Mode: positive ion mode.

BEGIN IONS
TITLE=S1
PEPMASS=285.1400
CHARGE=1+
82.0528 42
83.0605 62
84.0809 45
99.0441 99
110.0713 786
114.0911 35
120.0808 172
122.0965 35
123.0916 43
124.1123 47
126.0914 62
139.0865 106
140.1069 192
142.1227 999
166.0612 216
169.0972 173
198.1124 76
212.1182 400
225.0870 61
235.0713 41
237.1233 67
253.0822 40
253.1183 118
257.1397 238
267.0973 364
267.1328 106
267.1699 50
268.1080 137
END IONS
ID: Low-mass fragments fit 120.0808 C8H10N+, 110.0713 C5H8N3+, 83.0605 C4H7N2+. RT = 4.3 min

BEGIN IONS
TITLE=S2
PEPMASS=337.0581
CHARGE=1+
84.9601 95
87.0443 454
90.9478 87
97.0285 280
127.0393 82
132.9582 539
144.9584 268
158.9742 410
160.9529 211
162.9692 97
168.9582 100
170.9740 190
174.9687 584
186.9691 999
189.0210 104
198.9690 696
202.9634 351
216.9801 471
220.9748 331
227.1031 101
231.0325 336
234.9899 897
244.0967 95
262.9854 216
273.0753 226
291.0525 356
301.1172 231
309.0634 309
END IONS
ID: Reads as inorganic or metal-containing ion. Confidence 0.80. RT = 4.1 min

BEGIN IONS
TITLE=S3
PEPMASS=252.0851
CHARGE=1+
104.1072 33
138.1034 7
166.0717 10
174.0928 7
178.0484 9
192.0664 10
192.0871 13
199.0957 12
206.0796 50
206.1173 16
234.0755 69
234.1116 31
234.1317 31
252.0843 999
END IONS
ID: Tentative composition C10H15NNaO5+. This ion alone may not settle the call. RT = 4.4 min

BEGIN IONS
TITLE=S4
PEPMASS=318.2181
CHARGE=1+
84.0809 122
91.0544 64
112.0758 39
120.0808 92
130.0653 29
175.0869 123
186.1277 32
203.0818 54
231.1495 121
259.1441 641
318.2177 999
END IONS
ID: Formula candidates: C18H28N3O2+ (score 0.85, explains 97%). If right, neutral C18H27N3O2, [M+H]+. Assuming C18H28N3O2+: fragment formulas: 259.1441 C15H19N2O2+, 231.1495 C14H19N2O+, 203.0818 C11H11N2O2+, 186.1277 C13H16N+, 175.0869 C10H11N2O+, 130.0653 C9H8N+, 120.0808 C8H10N+, 112.0758 C6H10NO+, 91.0544 C7H7+, 84.0809 C5H10N+. Losses from the precursor: C3H9N to 259.1441. RT = 4.2 min

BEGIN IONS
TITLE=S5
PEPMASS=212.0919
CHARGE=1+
98.0601 421 C5H8NO+
100.0758 150 C5H10NO+
110.0965 54 C7H12N+
124.0753 79 C7H10NO+ loss of C3H4O3
136.0949 56
138.0914 999 C8H12NO+ loss of C2H2O3
140.0708 37
142.0500 52 C6H8NO3+ loss of C4H6O
144.0659 67 C6H10NO3+ loss of C4H4O
148.0953 45
150.0556 43 C8H8NO2+ loss of C2H6O2
152.0707 48 C8H10NO2+ loss of C2H4O2
154.0863 48 C8H12NO2+ loss of C2H2O2
154.1059 44
156.0659 97 C7H10NO3+ loss of C3H4O
163.0865 71
164.0904 653
166.0498 45 C8H8NO3+ loss of C2H6O
166.0864 700 C9H12NO2+ loss of CH2O2
166.1230 40
168.0657 56 C8H10NO3+ loss of C2H4O
170.0813 229 C8H12NO3+ loss of C2H2O
176.0900 53
184.0970 806 C9H14NO3+ loss of CO
194.0813 144 C10H12NO3+ loss of H2O
194.1004 402
194.1179 264
212.0942 351 C10H14NO4+ (precursor)
END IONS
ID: C10H14NO4+; most likely C10H13NO4 as [M+H]+. No structure assigned. Confidence 0.84. RT = 4.4 min.
Candidates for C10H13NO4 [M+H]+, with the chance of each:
- O=C(C(=O)N1CCCC1C(=O)O)C1CC1 (in silico): 0.12
- something else: 0.88

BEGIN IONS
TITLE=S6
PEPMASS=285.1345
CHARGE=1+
82.0527 29
83.0606 34 C4H7N2+
84.0810 38 C5H10N+
93.0448 11
110.0714 502 C5H8N3+
120.0808 115 C8H10N+
126.0914 31 C7H12NO+
138.0663 19
139.0869 12
140.1070 40
142.1228 73
166.0613 131 C7H8N3O2+
169.0969 14
197.1651 24
198.1127 21
212.1184 236 C13H14N3+ loss of C2H3NO2
224.1178 14
225.0871 20
235.0711 11
240.1130 24 C14H14N3O+ loss of CH3NO
253.0817 11
253.1175 18
257.1398 143 C14H17N4O+ loss of CO
267.0979 100
267.1287 15
267.1680 14
268.1082 90 C15H14N3O2+ loss of NH3
285.1346 999 C15H17N4O2+ (precursor)
END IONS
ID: [M+H]+ of C15H16N4O2; a weak lead is CYCLO(-HIS-PHE), O=C1NC(Cc2cnc[nH]2)C(=O)NC1Cc1ccccc1 or something close to it. Likely class: Carboxylic acids and derivatives. Confidence 0.69. RT = 4.4 min.
Candidates, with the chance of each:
- CYCLO(-HIS-PHE), O=C1NC(Cc2cnc[nH]2)C(=O)NC1Cc1ccccc1 as [M+H]+: 0.69
- Phe-his, NC(Cc1ccccc1)C(=O)NC(Cc1cnc[nH]1)C(=O)O as [M+H-H2O]+: 0.09
- something else: 0.22

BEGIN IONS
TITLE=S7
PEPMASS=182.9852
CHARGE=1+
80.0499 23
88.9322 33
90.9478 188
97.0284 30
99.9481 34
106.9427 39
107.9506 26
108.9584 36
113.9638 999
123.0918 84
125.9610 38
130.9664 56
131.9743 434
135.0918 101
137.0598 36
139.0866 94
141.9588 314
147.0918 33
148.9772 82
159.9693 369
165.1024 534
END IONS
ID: Reads as iron adduct ion (FeC5H7N2O2+). Confidence 0.91. RT = 4.2 min

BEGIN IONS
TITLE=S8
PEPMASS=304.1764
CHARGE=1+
98.0601 79 C5H8NO+
120.0808 45 C8H10N+
172.1123 19
175.0868 31
200.1073 51 C13H14NO+
216.1497 31
217.1339 274 C13H17N2O+ loss of C2H5N3O
244.1446 57 C14H18N3O+ loss of CH4N2O
245.1287 968 C14H17N2O2+ loss of CH5N3
287.1503 170 C15H19N4O2+ loss of NH3
304.1765 999 C15H22N5O2+ (precursor)
END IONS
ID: Likely N=C(N)NCCCC1NC(=O)C(Cc2ccccc2)NC1=O or a close isomer (C15H21N5O2, [M+H]+). Likely class: Carboxylic acids and derivatives. Confidence 0.75. RT = 4.3 min.
Candidates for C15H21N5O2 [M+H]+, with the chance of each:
- N=C(N)NCCCC1NC(=O)C(Cc2ccccc2)NC1=O: 0.75
- something else: 0.25

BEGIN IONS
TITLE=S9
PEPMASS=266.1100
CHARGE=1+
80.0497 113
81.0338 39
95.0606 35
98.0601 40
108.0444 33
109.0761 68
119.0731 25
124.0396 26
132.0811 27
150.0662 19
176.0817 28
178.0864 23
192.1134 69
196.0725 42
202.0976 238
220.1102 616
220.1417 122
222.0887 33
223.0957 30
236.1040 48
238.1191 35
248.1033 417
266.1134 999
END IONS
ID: Low-mass fragments fit 109.0761 C6H9N2+, 95.0606 C5H7N2+, 81.0338 C5H5O+, 80.0497 C5H6N+. RT = 4.2 min

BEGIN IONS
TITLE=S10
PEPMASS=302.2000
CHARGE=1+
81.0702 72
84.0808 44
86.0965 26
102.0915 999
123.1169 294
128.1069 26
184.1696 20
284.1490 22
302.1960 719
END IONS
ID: Low-mass fragments fit 123.1169 C9H15+, 81.0702 C6H9+. RT = 4.3 min

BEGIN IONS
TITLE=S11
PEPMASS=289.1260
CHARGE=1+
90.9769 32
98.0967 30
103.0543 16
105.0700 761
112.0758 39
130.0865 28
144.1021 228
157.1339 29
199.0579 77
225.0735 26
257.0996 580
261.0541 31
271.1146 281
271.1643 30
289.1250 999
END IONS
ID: Losses from the precursor: H2O to 271.1146, CH4O to 257.0996. Low-mass fragments fit 105.0700 C8H9+. RT = 4.2 min

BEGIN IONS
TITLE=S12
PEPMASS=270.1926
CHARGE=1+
98.0601 49 C5H8NO+
141.1022 17
166.1227 21
182.1652 28
183.1493 235 C10H19N2O+ loss of C2H5N3O
210.1603 29
211.1442 799 C11H19N2O2+ loss of CH5N3
253.1660 143 C12H21N4O2+ loss of NH3
270.1924 999 C12H24N5O2+ (precursor)
END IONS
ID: [M+H]+ of C12H23N5O2; a weak lead is cyclo(L-Leu-Arg), CC(C)CC1NC(=O)C(CCCNC(=N)N)NC1=O or something close to it. Likely class: Carboxylic acids and derivatives. Confidence 0.51. RT = 4.2 min.
Candidates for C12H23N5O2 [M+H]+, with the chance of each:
- cyclo(L-Leu-Arg), CC(C)CC1NC(=O)C(CCCNC(=N)N)NC1=O: 0.36
- CCC(C)C1NC(=O)C(CCCNC(=N)N)NC1=O (in silico): 0.08
- something else: 0.56

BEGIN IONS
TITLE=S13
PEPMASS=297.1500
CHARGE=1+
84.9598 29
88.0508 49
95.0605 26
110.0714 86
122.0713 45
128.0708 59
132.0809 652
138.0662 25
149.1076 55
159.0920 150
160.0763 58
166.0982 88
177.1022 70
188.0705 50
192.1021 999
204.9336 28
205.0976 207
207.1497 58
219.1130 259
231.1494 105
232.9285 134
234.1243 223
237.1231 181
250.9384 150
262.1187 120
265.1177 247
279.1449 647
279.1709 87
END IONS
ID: Low-mass fragments fit 159.0920 C10H11N2+. RT = 4.3 min

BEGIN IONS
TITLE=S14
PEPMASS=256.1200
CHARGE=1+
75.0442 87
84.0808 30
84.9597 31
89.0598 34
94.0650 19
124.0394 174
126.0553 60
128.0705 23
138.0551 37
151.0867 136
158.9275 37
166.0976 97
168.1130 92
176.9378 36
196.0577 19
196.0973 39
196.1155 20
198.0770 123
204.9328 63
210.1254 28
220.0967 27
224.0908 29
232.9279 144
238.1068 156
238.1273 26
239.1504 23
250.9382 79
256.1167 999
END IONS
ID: Low-mass fragments fit 168.1130 C8H14N3O+, 138.0551 C7H8NO2+, 126.0553 C6H8NO2+, 94.0650 C6H8N+, 89.0598 C4H9O2+, 84.0808 C5H10N+, 75.0442 C3H7O2+. RT = 4.4 min

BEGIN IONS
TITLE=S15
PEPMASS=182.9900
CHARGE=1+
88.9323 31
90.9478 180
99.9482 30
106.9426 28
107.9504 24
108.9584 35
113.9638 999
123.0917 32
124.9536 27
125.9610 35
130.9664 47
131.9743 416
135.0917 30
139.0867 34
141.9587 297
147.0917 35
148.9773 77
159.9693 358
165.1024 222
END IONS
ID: Reads as inorganic or metal-containing ion. Confidence 0.80. RT = 4.3 min

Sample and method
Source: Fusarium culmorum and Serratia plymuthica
Instrument: Q-Exactive
Preparation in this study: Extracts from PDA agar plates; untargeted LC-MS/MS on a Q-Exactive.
Study design: Interaction between the fungus Fusarium culmorum and the bacterium Serratia plymuthica grown on PDA agar plates. Extracts from the interaction zone are compared with the monocultures and the medium alone using untargeted metabolomics.
Treatment: co-culture interaction zone
Medium: PDA agar
Data set: Fusarium - Serratia Interaction
Keywords: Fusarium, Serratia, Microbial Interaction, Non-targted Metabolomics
